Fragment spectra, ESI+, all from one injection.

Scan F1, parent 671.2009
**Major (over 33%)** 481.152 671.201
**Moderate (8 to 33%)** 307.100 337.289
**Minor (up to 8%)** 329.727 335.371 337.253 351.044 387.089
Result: Best ion formula, uncertain: C24H40NaO20+. Estimated probability 0.74. RT 1.9 min.

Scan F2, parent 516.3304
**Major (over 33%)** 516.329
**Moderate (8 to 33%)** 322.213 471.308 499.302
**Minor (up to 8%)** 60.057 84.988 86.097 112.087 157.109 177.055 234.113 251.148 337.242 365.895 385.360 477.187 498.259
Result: Mass differences fit CH3NO to 471.308. Small ions: 86.097 C5H12N+. Often a marker: 86.097 (leucine or isoleucine immonium); isomers are possible. Ranked ion formulas (unconfirmed): C25H46N3O8+, score 0.10. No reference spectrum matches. RT 3.6 min.

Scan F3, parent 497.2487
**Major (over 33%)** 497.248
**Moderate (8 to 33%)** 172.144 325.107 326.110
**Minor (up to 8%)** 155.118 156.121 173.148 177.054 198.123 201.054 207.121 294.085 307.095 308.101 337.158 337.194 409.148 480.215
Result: Ion C27H34N3O6+, likely [M+H]+ of C27H33N3O6; structure open. What was isolated is the M+1 isotope of that ion. Estimated probability 0.73. RT 4.1 min.

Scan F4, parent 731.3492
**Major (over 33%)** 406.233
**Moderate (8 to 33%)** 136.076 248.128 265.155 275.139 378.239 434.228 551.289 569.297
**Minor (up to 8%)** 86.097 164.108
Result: Small ions: 164.108 C10H14NO+, 86.097 C5H12N+. Formula: undetermined. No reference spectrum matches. RT 4.3 min.

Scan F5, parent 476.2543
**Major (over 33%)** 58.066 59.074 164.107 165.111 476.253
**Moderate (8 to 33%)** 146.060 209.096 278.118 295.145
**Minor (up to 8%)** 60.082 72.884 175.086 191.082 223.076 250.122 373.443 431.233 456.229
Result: Small ions: 58.066 C3H8N+. Ranked ion formulas (unconfirmed): C28H34N3O4+, score 0.29. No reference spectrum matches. RT 4.4 min.

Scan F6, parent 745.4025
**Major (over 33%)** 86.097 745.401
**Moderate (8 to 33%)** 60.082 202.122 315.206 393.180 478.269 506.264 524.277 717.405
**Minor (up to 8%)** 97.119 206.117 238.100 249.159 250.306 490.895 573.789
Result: Small ions: 86.097 C5H12N+, 60.082 C3H10N+. Often a marker: 86.097 (leucine or isoleucine immonium); isomers are possible. Formula: undetermined. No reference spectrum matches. RT 4.4 min.

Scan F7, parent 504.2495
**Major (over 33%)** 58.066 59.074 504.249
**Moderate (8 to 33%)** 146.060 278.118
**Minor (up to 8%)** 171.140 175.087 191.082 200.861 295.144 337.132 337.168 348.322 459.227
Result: Small ions: 58.066 C3H8N+. Ranked ion formulas (unconfirmed): C29H34N3O5+, score 0.17. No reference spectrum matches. RT 4.5 min.

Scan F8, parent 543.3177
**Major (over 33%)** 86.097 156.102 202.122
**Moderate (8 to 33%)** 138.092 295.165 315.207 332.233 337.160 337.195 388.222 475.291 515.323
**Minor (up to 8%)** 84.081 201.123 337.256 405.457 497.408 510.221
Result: Mass differences fit CO to 515.323. Small ions: 156.102 C8H14NO2+, 138.092 C8H12NO+, 86.097 C5H12N+, 84.081 C5H10N+. Often a marker: 86.097 (leucine or isoleucine immonium); isomers are possible. Formula: undetermined. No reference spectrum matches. RT 4.6 min.

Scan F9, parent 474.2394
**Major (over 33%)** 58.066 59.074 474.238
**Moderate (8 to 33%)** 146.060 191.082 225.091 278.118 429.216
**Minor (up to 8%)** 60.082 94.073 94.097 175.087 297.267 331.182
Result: Small ions: 58.066 C3H8N+. Ranked ion formulas (unconfirmed): C28H32N3O4+, score 0.16. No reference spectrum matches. RT 4.7 min.

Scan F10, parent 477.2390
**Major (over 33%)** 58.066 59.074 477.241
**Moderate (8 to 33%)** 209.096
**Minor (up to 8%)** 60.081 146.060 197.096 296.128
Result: Ranked ion formulas (unconfirmed): C28H33N2O5+, score 0.63. Under C28H33N2O5+: assigned ions: 209.096 C15H13O+, 58.066 C3H8N+. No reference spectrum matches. RT 4.8 min.

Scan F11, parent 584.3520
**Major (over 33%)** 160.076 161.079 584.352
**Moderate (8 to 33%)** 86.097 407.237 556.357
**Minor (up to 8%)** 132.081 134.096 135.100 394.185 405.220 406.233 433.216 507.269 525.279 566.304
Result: Mass differences fit CO to 556.357. Best ion formula, uncertain: C33H50N3O4S+. Estimated probability 0.59. RT 4.9 min.

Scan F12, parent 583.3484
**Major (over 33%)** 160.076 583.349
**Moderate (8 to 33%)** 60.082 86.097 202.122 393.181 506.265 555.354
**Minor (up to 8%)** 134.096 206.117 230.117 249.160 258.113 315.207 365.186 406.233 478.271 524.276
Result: Mass differences fit CO to 555.354, C3H9N to 524.276. Small ions: 134.096 C9H12N+, 86.097 C5H12N+, 60.082 C3H10N+. Often a marker: 86.097 (leucine or isoleucine immonium); isomers are possible. Formula: undetermined. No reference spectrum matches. RT 4.9 min.

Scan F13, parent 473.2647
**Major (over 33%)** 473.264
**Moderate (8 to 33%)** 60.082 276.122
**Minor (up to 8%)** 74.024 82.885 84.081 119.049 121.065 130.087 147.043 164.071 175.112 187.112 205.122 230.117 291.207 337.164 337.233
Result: Small ions: 130.087 C6H12NO2+, 121.065 C8H9O+, 84.081 C5H10N+, 74.024 C2H4NO2+, 60.082 C3H10N+. Often a marker: 84.081 (lysine or pipecolate immonium); isomers are possible. Ranked ion formulas (unconfirmed): C26H37N2O6+, score 0.30. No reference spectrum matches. RT 4.9 min.

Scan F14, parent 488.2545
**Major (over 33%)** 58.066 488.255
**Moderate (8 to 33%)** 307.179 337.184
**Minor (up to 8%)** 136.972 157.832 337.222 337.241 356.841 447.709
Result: Small ions: 58.066 C3H8N+. Ranked ion formulas (unconfirmed): C20H44NO8P2+, score 0.52. If right, neutral C20H43NO8P2, [M+H]+. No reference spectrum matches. RT 4.9 min.

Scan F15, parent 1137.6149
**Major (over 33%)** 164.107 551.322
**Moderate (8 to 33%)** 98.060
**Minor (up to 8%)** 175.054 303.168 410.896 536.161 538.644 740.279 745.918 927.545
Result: Best ion formula, uncertain: C54H93N2O23+. This ion alone may not settle the call. Much of the strong signal is not assigned to this ion. RT 5.1 min.

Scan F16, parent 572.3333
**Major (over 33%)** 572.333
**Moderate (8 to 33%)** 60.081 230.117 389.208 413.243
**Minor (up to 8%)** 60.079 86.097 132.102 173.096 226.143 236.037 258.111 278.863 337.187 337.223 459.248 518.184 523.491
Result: Small ions: 86.097 C5H12N+, 60.081 C3H10N+. Often a marker: 86.097 (leucine or isoleucine immonium); isomers are possible. Ranked ion formulas (unconfirmed): C31H46N3O7+, score 0.13. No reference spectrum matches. RT 5.3 min.

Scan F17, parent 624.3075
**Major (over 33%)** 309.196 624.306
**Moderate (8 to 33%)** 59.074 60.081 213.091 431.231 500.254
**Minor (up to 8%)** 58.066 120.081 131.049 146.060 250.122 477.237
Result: Best ion formula, uncertain: C37H42N3O6+. Estimated probability 0.62. RT 5.4 min.

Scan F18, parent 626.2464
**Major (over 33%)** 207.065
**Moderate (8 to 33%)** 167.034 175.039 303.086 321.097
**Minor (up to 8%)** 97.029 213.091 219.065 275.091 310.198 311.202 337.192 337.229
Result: Best ion formula, uncertain: C29H40NO14+. This scan alone may not settle the call. Estimated probability 0.69. RT 5.4 min.
Structure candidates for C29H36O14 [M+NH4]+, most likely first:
- COc1cc2ccc3c(OC)c(OC4OC(COC5OC(C)C(O)C(O)C5O)C(O)C(O)C4O)ccc3c2c(OC)c1O, p=0.22
- not listed, p=0.78

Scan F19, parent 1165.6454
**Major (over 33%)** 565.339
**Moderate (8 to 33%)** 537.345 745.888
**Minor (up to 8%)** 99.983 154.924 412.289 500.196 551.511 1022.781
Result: Best ion formula, uncertain: C56H97N2O23+. This ion alone may not settle the call. Much of the strong signal is not assigned to this ion. RT 5.5 min.

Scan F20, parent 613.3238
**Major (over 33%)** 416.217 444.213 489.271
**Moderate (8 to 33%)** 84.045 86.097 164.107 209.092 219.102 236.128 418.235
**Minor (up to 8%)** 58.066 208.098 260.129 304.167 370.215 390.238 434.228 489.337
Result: Small ions: 86.097 C5H12N+, 84.045 C4H6NO+. Often a marker: 86.097 (leucine or isoleucine immonium), 84.045 (glutamate or glutamine fragment); isomers are possible. Formula: undetermined. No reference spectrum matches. RT 5.5 min.

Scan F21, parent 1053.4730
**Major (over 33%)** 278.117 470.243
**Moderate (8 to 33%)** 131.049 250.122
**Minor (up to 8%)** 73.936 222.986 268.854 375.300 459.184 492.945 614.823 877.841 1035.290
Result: Best ion formula, uncertain: C50H78KO21+. This ion alone may not settle the call. Estimated probability 0.62. RT 5.6 min.

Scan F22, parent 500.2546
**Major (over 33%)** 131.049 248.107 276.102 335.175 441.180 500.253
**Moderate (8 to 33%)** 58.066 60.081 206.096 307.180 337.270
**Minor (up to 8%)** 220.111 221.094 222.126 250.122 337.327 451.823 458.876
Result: Mass differences fit C3H9N to 441.180. Best ion formula, uncertain: C30H34N3O4+. Estimated probability 0.74. RT 5.6 min.

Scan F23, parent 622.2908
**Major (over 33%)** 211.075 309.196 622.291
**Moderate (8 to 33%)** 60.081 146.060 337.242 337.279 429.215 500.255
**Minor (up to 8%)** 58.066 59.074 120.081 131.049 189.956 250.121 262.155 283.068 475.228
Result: Small ions: 120.081 C8H10N+, 60.081 C3H10N+, 58.066 C3H8N+. Formula: undetermined. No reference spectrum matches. RT 5.7 min.

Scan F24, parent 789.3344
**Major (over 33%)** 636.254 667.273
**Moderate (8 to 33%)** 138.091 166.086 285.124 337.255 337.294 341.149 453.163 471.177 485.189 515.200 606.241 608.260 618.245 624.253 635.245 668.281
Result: Ion C41H49N4O12+, likely [M+H]+ of C41H48N4O12; structure open. Class: Tetrapyrroles and derivatives. This scan alone may not settle the call. Estimated probability 0.86. RT 5.8 min.

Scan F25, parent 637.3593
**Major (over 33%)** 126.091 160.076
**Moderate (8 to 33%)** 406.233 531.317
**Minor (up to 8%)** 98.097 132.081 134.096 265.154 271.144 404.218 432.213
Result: Small ions: 134.096 C9H12N+, 98.097 C6H12N+. Formula: undetermined. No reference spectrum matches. RT 7.8 min.

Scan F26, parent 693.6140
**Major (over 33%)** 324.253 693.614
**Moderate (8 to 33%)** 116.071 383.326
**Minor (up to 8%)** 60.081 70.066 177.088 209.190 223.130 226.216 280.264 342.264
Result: Ranked ion formulas (unconfirmed): C42H81N2O5+, score 0.76. Under C42H81N2O5+: fragments: 383.326 C22H43N2O3+, 342.264 C19H36NO4+, 324.253 C19H34NO3+, 116.071 C5H10NO2+, 70.066 C4H8N+, 60.081 C3H10N+. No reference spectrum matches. RT 8.3 min.

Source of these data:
Organism or sample type: Aglaonema commutatum
Instrument: Orbitrap Fusion
Study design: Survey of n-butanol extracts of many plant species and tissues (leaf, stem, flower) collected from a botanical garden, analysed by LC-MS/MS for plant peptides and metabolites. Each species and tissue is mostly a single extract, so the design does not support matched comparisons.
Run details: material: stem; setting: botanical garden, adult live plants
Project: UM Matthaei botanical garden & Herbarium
Keywords: Plant peptides
MassIVE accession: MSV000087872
